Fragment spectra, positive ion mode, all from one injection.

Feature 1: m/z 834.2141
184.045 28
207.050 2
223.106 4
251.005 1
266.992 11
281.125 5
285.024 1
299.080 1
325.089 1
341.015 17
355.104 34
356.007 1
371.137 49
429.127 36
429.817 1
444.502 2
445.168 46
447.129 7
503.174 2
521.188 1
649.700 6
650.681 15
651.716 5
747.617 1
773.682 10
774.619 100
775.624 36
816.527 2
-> Likely siloxane background ion. This scan alone may not settle the call. Estimated probability 0.93. tR 55.0 min.

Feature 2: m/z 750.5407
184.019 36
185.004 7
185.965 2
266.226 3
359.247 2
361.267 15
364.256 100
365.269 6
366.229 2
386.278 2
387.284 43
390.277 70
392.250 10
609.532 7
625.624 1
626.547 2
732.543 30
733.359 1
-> The ion is C43H77NO7P+. tR 54.7 min.

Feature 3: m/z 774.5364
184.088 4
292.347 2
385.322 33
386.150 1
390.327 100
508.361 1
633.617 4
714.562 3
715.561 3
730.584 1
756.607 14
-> The ion is C45H77NO7P+. Class: Glycerophospholipids. This scan alone may not settle the call. Estimated probability 0.97. tR 52.7 min.

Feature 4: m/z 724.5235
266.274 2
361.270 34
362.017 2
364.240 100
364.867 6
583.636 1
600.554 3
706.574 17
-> The ion is C41H75NO7P+. Class: Glycerophospholipids. This scan alone may not settle the call. Estimated probability 0.98. tR 53.2 min.

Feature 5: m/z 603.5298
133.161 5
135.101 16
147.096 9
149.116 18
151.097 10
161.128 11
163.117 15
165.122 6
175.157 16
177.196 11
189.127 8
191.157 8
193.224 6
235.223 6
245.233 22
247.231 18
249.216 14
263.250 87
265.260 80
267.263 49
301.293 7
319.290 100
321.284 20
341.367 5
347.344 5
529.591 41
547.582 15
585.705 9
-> The ion is C39H71O4+. This scan alone may not settle the call. Some main peaks are unassigned, so the spectrum may be mixed. tR 54.7 min.

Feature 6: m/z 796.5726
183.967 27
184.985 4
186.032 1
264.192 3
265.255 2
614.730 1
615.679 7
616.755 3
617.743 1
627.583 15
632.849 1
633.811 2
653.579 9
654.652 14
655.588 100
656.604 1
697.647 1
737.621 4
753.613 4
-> Tentative composition C45H81NO8P+. What was isolated is the M+2 isotope of that ion. Estimated probability 0.73. tR 54.6 min.

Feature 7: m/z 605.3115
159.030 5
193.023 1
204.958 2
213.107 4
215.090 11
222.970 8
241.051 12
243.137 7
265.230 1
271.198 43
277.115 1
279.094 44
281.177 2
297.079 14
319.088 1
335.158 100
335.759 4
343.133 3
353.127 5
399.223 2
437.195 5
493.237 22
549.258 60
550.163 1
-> The ion is C33H51O6P2+. This scan alone may not settle the call. tR 53.9 min.

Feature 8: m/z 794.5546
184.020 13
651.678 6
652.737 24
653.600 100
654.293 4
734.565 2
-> Tentative composition C45H79NO8P+. What was isolated is the M+2 isotope of that ion. tR 54.0 min.

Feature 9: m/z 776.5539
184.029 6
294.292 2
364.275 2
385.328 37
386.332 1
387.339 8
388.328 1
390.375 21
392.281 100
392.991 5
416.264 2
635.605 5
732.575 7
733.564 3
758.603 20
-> The ion is C45H79NO7P+. Class: Glycerophospholipids. This scan alone may not settle the call. Estimated probability 0.94. tR 55.1 min.

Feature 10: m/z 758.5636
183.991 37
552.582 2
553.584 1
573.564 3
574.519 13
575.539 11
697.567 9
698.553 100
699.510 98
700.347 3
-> Tentative composition C42H81NO8P+. This ion alone may not settle the call. tR 53.0 min.

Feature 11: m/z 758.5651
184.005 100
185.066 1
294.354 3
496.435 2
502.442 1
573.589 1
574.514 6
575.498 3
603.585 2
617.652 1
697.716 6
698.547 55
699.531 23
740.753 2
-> Tentative composition C42H81NO8P+. tR 55.1 min.

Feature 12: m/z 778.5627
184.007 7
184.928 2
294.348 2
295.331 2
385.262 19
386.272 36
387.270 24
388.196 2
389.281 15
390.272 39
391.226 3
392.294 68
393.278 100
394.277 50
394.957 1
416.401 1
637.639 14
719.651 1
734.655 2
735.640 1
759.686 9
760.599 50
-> Tentative composition C45H79NO7P+. What was isolated is the M+2 isotope of that ion. Estimated probability 0.57. tR 55.2 min.

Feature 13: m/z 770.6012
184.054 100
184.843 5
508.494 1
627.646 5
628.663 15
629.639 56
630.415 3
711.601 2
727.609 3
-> Tentative composition C44H85NO7P+. tR 53.4 min.

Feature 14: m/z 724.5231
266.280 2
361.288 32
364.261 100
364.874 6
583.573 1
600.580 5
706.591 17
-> Tentative composition C41H75NO7P+. Class: Glycerophospholipids. Estimated probability 0.82. tR 54.5 min.
Peaks: 361.288 C27H37+

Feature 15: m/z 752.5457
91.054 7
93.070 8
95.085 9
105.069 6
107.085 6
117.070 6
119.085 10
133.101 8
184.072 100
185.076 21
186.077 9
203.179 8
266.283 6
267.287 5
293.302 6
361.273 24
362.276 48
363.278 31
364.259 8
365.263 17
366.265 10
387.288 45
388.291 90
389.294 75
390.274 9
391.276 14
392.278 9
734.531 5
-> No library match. No confident formula. Small ions: 133.101 C10H13+, 119.085 C9H11+, 117.070 C9H9+, 107.085 C8H11+, 105.069 C8H9+, 95.085 C7H11+, 93.070 C7H9+, 91.054 C7H7+. tR 52.8 min.

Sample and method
Species: Mus musculus
MS platform: LTQ Orbitrap Velos Pro
This injection: time: 7 days; material: lung; method: lipidomics LC-MS/MS positive mode, LTQ Orbitrap Velos Pro
Project: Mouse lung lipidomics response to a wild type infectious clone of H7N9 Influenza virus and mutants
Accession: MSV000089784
